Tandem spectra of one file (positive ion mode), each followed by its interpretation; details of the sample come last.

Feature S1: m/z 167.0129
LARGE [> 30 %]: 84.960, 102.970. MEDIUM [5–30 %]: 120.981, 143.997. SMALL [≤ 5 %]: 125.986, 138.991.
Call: Likely inorganic or metal-containing ion. Eluted at 248 s.

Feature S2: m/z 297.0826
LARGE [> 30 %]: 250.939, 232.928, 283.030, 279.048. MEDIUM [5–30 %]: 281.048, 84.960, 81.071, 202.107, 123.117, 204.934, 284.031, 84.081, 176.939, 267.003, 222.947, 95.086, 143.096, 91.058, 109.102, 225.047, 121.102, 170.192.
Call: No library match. Formula: undetermined. Fragments with one fitting formula: 121.102 C9H13+, 109.102 C8H13+, 95.086 C7H11+, 84.081 C5H10N+, 81.071 C6H9+. Possible markers: 84.081 (lysine or pipecolate immonium). Eluted at 249 s.

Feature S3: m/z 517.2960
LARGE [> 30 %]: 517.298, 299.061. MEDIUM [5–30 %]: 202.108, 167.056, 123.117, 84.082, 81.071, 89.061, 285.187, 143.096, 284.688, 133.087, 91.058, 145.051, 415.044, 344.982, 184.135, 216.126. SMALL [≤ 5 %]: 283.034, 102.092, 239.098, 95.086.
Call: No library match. Formula: undetermined. Fragments with one fitting formula: 95.086 C7H11+, 89.061 C4H9O2+, 84.082 C5H10N+, 81.071 C6H9+. Possible markers: 89.061 (polyethylene glycol unit), 84.082 (lysine or pipecolate immonium). Eluted at 253 s.

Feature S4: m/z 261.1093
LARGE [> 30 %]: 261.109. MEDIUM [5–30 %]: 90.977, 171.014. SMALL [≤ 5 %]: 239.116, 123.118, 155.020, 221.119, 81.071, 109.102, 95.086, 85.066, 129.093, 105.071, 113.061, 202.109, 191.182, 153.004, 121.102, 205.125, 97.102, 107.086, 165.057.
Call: Tentative composition C13H18NaO4+. Another ion of the same compound would help confirm this. Eluted at 264 s.

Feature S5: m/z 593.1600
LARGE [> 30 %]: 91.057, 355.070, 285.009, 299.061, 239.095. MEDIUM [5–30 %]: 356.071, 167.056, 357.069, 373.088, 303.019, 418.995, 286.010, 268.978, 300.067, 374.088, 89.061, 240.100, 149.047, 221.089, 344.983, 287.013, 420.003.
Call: Likely siloxane background ion. Eluted at 265 s.

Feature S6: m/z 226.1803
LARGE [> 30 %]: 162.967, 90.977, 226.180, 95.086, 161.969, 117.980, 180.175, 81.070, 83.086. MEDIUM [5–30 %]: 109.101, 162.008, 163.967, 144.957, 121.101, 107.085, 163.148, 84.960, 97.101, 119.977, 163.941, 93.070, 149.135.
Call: Tentative composition C13H24NO2+. Some main peaks are unassigned, so the spectrum may be mixed. Eluted at 266 s.

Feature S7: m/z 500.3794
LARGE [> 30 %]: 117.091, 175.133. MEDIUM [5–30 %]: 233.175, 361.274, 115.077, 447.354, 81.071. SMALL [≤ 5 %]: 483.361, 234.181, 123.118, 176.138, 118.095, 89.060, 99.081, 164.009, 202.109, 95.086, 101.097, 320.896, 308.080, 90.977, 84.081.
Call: Likely PPG (8), CC(O)COC(C)COC(C)COC(C)COC(C)COC(C)COC(C)COC(C)CO (C24H50O9, [M+NH4]+). Likely class: Organooxygen compounds. Eluted at 273 s.
Candidates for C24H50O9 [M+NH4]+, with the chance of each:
  PPG (8), CC(O)COC(C)COC(C)COC(C)COC(C)COC(C)COC(C)COC(C)CO: 74%
  OCCCOCCCOCCCOCCCOCCCOCCCOCCCOCCCO: 5%
  CC(O)COC(C)COC(C)COC(C)COCC(C)OCC(C)OCC(C)OCC(C)O: 4%
  something else: 17%
Peaks:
  81.071: C6H9+
  115.077: C6H11O2+
  117.091: C6H13O2+
  175.133: C9H19O3+
  233.175: C12H25O4+

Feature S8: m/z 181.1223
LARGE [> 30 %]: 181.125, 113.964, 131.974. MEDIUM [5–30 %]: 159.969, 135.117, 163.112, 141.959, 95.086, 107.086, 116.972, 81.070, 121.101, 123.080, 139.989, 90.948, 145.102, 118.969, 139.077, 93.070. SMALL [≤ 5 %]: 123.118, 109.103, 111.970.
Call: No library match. Formula: undetermined. Neutral losses: H2O to 163.112, CH2O2 to 135.117, C2H4O2 to 121.101. Fragments with one fitting formula: 123.118 C9H15+, 109.103 C8H13+. Eluted at 274 s.

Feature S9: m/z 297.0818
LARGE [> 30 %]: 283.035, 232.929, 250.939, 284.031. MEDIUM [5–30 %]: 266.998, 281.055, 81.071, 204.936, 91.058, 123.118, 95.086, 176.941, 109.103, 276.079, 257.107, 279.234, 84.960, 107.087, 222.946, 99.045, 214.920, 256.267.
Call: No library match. Formula: undetermined. Fragments with one fitting formula: 123.118 C9H15+, 109.103 C8H13+, 107.087 C8H11+, 95.086 C7H11+, 81.071 C6H9+. Eluted at 276 s.

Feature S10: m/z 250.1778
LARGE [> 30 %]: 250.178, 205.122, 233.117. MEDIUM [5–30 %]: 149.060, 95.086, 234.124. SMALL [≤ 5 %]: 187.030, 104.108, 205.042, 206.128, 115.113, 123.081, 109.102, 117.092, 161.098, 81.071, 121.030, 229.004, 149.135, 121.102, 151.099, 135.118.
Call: Ion formula C13H25NNaO2+; adduct and structure open. Another ion of the same compound would help confirm this. Eluted at 279 s.

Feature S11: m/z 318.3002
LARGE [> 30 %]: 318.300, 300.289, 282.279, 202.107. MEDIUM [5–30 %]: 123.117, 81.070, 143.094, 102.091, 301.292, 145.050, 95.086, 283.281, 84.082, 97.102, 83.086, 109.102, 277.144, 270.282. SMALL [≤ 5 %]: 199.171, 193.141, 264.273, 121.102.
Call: Tentative composition C18H40NO3+. Eluted at 281 s.
Peaks:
  81.070: C6H9+
  83.086: C6H11+
  84.082: C5H10N+
  95.086: C7H11+
  97.102: C7H13+
  102.091: C5H12NO+
  109.102: C8H13+
  121.102: C9H13+
  123.117: C9H15+
  270.282: C17H36NO+
  282.279: C18H36NO+
  300.289: C18H38NO2+
  318.300: precursor

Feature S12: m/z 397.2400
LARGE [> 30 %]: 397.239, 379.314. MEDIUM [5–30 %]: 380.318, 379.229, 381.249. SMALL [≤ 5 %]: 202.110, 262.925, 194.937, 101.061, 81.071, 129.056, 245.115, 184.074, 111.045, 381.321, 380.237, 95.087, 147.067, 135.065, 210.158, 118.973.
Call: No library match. Formula: undetermined. Neutral losses: H2O to 379.229. Fragments with one fitting formula: 81.071 C6H9+. Eluted at 281 s.

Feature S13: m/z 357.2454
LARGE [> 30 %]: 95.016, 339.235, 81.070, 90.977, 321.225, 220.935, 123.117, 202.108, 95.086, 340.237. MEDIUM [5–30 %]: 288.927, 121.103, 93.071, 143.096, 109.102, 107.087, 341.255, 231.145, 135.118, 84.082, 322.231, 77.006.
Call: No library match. Formula: undetermined. Neutral losses: H2O to 339.235, 2 H2O to 321.225. Fragments with one fitting formula: 135.118 C10H15+, 121.103 C9H13+, 109.102 C8H13+, 107.087 C8H11+, 93.071 C7H9+, 84.082 C5H10N+. Possible markers: 84.082 (lysine or pipecolate immonium). Eluted at 282 s.

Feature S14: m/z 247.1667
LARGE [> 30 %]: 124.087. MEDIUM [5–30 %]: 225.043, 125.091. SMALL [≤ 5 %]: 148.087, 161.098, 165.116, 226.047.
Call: Tentative composition C12H19N6+. The call may need more than this one scan. Eluted at 282 s.
Peaks:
  124.087: C6H10N3+
  148.087: C8H10N3+

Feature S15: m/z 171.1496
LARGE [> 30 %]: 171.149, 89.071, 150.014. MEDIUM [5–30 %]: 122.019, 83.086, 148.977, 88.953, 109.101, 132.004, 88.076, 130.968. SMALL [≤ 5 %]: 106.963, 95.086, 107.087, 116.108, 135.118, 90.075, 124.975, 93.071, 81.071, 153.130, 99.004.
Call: Tentative composition C9H19N2O+. The call may need more than this one scan. Eluted at 285 s.

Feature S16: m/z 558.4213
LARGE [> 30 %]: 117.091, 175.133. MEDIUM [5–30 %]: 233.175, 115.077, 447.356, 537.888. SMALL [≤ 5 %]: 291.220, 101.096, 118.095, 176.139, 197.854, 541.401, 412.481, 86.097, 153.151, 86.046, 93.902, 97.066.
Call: [M+NH4]+ of C27H56O10; best candidate, uncertain: PPG (9), CC(O)COC(C)COC(C)COC(C)COC(C)COC(C)COC(C)COC(C)COC(C)CO. Likely class: Organooxygen compounds. Eluted at 287 s.
Candidates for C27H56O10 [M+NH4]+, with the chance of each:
  PPG (9), CC(O)COC(C)COC(C)COC(C)COC(C)COC(C)COC(C)COC(C)COC(C)CO: 66%
  something else: 34%
Peaks:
  115.077: C6H11O2+
  117.091: C6H13O2+
  175.133: C9H19O3+
  233.175: C12H25O4+

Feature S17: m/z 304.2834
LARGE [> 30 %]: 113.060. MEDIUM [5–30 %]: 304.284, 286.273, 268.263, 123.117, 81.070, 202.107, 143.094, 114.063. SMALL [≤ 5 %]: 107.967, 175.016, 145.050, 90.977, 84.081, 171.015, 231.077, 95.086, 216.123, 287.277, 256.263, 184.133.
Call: Tentative composition C17H38NO3+. This scan alone may not settle the call. Eluted at 288 s.
Peaks:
  81.070: C6H9+
  113.060: C6H9O2+
  123.117: C9H15+
  268.263: C17H34NO+
  286.273: C17H36NO2+
  304.284: precursor

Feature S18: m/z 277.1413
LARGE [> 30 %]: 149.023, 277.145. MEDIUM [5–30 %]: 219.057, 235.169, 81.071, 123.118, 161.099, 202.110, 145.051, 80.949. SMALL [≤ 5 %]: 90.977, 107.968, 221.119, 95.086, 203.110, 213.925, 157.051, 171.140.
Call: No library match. Formula: undetermined. Fragments with one fitting formula: 123.118 C9H15+, 81.071 C6H9+. Eluted at 291 s.

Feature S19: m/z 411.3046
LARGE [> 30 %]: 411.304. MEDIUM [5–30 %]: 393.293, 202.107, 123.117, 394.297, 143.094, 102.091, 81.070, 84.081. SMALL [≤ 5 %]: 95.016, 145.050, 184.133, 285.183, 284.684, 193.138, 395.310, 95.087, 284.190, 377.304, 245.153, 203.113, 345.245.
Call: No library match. Formula: undetermined. Neutral losses: H2O to 393.293. Fragments with one fitting formula: 95.087 C7H11+, 84.081 C5H10N+. Possible markers: 84.081 (lysine or pipecolate immonium). Eluted at 292 s.

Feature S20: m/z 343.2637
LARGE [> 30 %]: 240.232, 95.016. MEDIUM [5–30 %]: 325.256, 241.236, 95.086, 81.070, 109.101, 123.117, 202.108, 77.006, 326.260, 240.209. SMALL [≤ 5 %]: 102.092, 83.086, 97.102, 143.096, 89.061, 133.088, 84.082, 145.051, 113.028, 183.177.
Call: Tentative composition C20H39O2S+. This scan alone may not settle the call. Eluted at 292 s.
Candidates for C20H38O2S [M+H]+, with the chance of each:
  CCCCCC=CCC=CCCCCCCCCS(=O)CCO (in silico): 11%
  something else: 89%
Peaks:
  77.006: C2H5OS+
  81.070: C6H9+
  83.086: C6H11+
  95.016: C2H7O2S+
  95.086: C7H11+
  97.102: C7H13+
  109.101: C8H13+
  123.117: C9H15+
  325.256: C20H37OS+

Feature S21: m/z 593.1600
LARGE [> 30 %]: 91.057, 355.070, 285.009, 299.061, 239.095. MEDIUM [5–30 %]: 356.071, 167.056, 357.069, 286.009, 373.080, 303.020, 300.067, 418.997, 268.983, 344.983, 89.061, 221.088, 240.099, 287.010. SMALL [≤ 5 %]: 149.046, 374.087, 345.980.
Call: Likely siloxane background ion. Eluted at 295 s.

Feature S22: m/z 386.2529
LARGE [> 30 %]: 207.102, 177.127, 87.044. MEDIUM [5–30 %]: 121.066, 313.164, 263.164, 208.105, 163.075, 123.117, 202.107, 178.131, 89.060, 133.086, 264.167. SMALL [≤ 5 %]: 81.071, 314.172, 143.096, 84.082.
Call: Likely Cc1cc(CCC(=O)OCCOCCOCCO)cc(C(C)(C)C)c1O (C20H32O6, [M+NH4]+). Eluted at 297 s.
Candidates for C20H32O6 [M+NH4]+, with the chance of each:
  Cc1cc(CCC(=O)OCCOCCOCCO)cc(C(C)(C)C)c1O: 78%
  something else: 22%
Peaks:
  81.071: C6H9+
  87.044: C4H7O2+
  89.060: C4H9O2+
  121.066: C8H9O+
  123.117: C9H15+
  133.086: C6H13O3+
  163.075: C10H11O2+
  177.127: C12H17O+
  202.107: C9H16NO4+
  207.102: C12H15O3+
  313.164: C16H25O6+

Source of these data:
Instrument: Q Exactive
Run type: blank
Data set: hair follicles propimycin detection
Repository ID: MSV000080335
